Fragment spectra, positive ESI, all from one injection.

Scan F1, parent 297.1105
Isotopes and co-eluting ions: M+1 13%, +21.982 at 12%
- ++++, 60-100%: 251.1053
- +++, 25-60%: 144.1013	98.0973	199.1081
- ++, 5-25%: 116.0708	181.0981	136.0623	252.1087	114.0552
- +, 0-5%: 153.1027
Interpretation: Fragments with one fitting formula: 136.0623 C5H6N5+, 116.0708 C5H10NO2+, 114.0552 C5H8NO2+, 98.0973 C6H12N+. No formula scored well. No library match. tR 1.9 min. CE 30.

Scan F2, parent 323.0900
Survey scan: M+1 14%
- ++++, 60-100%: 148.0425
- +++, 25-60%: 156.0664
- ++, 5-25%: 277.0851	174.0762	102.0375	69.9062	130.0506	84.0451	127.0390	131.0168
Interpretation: Best ion formula, uncertain: C11H19N2O7S+. Class: Carboxylic acids and derivatives. tR 2.0 min. CE 30.
Peak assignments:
- 174.0762: C7H12NO4+
- 156.0664: C7H10NO3+
- 148.0425: C5H10NO2S+
- 131.0168: C5H7O2S+
- 130.0506: C5H8NO3+
- 127.0390: C6H7O3+
- 102.0375: C4H8NS+
- 84.0451: C4H6NO+

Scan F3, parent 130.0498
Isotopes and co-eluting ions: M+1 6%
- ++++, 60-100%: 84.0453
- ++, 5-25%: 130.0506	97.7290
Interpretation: Ion formula C5H8NO3+; adduct and structure open. This scan alone may not settle the call. tR 2.1 min. CE 30.
Chance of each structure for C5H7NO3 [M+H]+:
- Pyroglutamic acid, O=C1CCC(C(=O)O)N1, p=0.09
- 4-Oxoproline, O=C1CNC(C(=O)O)C1, p=0.04
- not listed, p=0.87
Peak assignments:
- 130.0506: precursor
- 84.0453: C4H6NO+ (CH2O2 lost)

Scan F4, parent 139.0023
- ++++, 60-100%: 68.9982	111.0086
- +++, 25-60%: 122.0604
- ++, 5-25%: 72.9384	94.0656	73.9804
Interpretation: Ion formula C6H3O4+; adduct and structure open. This scan alone may not settle the call. tR 1.8 min. CE 30.
Peak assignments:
- 111.0086: C5H3O3+ (CO lost)
- 68.9982: C3HO2+ (C3H2O2 lost)

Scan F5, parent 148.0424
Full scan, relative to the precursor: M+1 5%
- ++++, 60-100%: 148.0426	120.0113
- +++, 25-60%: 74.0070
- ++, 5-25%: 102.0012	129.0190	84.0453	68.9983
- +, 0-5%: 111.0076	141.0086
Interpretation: Ion formula C5H10NO2S+; adduct and structure open. Class: Carboxylic acids and derivatives. This scan alone may not settle the call. tR 1.8 min. CE 30.
Chance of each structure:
- thiomorpholine-3-carboxylic acid, O=C(O)C1CSCCN1 as [M+H]+, p=0.17
- Hydroxyethylcysteine, NC(CSCCO)C(=O)O as [M+H-H2O]+, p=0.13
- not listed, p=0.70
Peak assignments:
- 148.0426: precursor
- 120.0113: C3H6NO2S+ (C2H4 lost)
- 102.0012: C3H4NOS+ (C2H6O lost)
- 84.0453: C4H6NO+ (CH4OS lost)
- 74.0070: C2H4NS+ (C3H6O2 lost)
- 68.9983: C3HO2+ (C2H9NS lost)

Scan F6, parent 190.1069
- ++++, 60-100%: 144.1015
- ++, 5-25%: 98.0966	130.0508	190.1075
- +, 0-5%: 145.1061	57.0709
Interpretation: Ion formula C8H16NO4+; adduct and structure open. This scan alone may not settle the call. tR 1.9 min. CE 30.
Peak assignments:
- 190.1075: precursor
- 144.1015: C7H14NO2+ (CH2O2 lost)
- 130.0508: C5H8NO3+ (C3H8O lost)
- 98.0966: C6H12N+ (C2H4O4 lost)
- 57.0709: C4H9+

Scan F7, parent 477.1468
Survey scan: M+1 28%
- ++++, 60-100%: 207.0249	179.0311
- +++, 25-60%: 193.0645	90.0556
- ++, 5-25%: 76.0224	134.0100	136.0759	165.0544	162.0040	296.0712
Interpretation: Fragments with one fitting formula: 136.0759 C8H10NO+, 90.0556 C3H8NO2+. No formula scored well. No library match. tR 2.2 min. CE 30.

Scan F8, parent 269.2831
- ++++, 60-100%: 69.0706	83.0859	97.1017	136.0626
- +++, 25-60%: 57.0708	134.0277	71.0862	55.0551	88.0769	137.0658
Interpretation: A weak lead: FOH 18:1, C18H36O, [M+H]+. tR 2.2 min. CE 30.
Peak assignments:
- 97.1017: C7H13+
- 83.0859: C6H11+
- 71.0862: C5H11+
- 69.0706: C5H9+
- 57.0708: C4H9+
- 55.0551: C4H7+

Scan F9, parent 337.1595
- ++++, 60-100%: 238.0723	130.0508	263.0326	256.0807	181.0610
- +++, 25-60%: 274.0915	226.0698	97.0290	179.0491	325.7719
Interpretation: Fragments with one fitting formula: 130.0508 C5H8NO3+, 97.0290 C5H5O2+. No formula scored well. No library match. tR 1.9 min. CE 30.

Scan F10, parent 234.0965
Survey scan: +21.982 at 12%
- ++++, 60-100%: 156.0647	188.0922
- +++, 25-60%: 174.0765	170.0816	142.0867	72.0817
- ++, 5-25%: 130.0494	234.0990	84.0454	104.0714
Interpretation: C9H16NO6+; most likely C9H15NO6 as [M+H]+. No structure assigned. Class: Carboxylic acids and derivatives. tR 1.9 min. CE 30.
Chance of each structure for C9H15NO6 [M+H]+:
- COC(=O)C(C)NC(CCC(=O)O)C(=O)O (in silico), p=0.19
- not listed, p=0.81
Peak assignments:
- 234.0990: precursor
- 188.0922: C8H14NO4+ (CH2O2 lost)
- 174.0765: C7H12NO4+ (C2H4O2 lost)
- 170.0816: C8H12NO3+ (CH2O2 + H2O lost)
- 142.0867: C7H12NO2+ (C2H4O4 lost)
- 130.0494: C5H8NO3+
- 104.0714: C4H10NO2+
- 84.0454: C4H6NO+
- 72.0817: C4H10N+

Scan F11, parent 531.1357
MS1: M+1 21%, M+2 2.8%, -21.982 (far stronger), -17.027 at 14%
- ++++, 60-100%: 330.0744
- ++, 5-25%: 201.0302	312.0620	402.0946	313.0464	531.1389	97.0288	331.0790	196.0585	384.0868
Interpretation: Precursor loses C5H7NO3 to 402.0946. Fragments with one fitting formula: 97.0288 C5H5O2+. No formula scored well. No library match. tR 1.8 min. CE 30.

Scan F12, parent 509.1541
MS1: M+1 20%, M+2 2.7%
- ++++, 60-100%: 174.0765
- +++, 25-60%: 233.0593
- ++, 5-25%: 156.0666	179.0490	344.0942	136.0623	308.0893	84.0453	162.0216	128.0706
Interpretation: Fragments with one fitting formula: 174.0765 C7H12NO4+, 156.0666 C7H10NO3+, 136.0623 C5H6N5+, 128.0706 C6H10NO2+. No formula scored well. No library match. tR 1.8 min. CE 30.

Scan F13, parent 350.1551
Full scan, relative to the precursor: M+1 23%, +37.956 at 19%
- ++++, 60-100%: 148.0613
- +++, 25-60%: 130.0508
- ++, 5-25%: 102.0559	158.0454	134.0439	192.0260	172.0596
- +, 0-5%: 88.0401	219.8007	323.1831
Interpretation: C13H24N3O8+; most likely C13H20N2O8 as [M+NH4]+. No structure assigned. tR 2.3 min. CE 30.
Peak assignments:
- 192.0260: C4H6N3O6+
- 158.0454: C6H8NO4+
- 148.0613: C5H10NO4+
- 130.0508: C5H8NO3+
- 102.0559: C4H8NO2+
- 88.0401: C3H6NO2+

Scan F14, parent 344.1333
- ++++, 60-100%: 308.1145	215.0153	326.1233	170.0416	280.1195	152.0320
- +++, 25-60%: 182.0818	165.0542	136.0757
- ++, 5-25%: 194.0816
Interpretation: Tentatively N-Fructosyl tyrosine, O=C(O)C(Cc1ccc(O)cc1)NCC1(O)OC(CO)C(O)C1O or a related isomer (C15H21NO8, [M+H]+). Class: Carboxylic acids and derivatives. tR 2.2 min. CE 30.
Chance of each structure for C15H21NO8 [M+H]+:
- N-(1-deoxy-fructopyranos-1-yl)-tyrosine betaine, O=C(O)C(Cc1ccc(O)cc1)NCC1(O)OCC(O)C(O)C1O, p=0.15
- N-Fructosyl tyrosine, O=C(O)C(Cc1ccc(O)cc1)NCC1(O)OC(CO)C(O)C1O, p=0.11
- O=C(O)C(Cc1ccc(O)cc1)NCC(=O)C(O)C(O)C(O)CO, p=0.03
- not listed, p=0.71
Peak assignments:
- 308.1145: C15H18NO6+ (2 H2O lost)
- 280.1195: C14H18NO5+ (CH2O2 + H2O lost)
- 194.0816: C10H12NO3+
- 182.0818: C9H12NO3+
- 165.0542: C9H9O3+
- 136.0757: C8H10NO+

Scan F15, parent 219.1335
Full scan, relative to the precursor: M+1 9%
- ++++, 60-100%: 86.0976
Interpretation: C9H19N2O4+; most likely C9H18N2O4 as [M+H]+. No structure assigned. Class: Carboxylic acids and derivatives. This scan alone may not settle the call. tR 2.1 min. CE 30.
Chance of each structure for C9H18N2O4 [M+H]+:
- Serylleucine, CC(C)CC(NC(=O)C(N)CO)C(=O)O, p=0.30
- Ser-Ile, CCC(C)C(NC(=O)C(N)CO)C(=O)O, p=0.05
- not listed, p=0.65
Peak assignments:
- 86.0976: C5H12N+

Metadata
Organism or sample type: Homo sapiens
Mass spectrometer: Agilent 6545 QTOF
Material: breast cancer cells
Extract: 80% methanol
Genotype: control (empty vector)
Strain: MDA-MB-231
Run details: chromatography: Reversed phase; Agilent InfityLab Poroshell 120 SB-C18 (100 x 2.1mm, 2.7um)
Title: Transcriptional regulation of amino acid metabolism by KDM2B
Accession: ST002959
